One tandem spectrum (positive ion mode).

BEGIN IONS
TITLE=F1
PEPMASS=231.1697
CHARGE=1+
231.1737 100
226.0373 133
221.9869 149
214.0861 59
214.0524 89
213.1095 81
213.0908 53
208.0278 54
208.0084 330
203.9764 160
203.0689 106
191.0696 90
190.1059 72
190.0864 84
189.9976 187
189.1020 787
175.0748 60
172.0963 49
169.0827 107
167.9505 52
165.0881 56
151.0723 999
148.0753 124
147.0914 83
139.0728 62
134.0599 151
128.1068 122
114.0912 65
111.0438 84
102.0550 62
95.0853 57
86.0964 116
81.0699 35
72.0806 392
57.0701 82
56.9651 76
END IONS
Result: The ion is C11H23N2O3+. A better scan would help confirm this. Some main peaks are unassigned, so the spectrum may be mixed. Elutes at 1.3 min.

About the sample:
Species: Alternaria
Instrument: Q Exactive
Study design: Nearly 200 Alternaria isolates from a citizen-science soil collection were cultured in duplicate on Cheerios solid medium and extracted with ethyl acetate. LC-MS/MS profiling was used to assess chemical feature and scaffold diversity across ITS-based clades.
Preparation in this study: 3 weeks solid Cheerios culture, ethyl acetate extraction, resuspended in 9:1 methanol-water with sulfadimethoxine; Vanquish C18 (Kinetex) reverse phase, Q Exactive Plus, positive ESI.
Time: 3 weeks
Material: fungal culture extract
Extract: ethyl acetate
Method: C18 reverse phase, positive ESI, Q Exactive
Dataset: Chemical and Genetic Fungal Diversity
MassIVE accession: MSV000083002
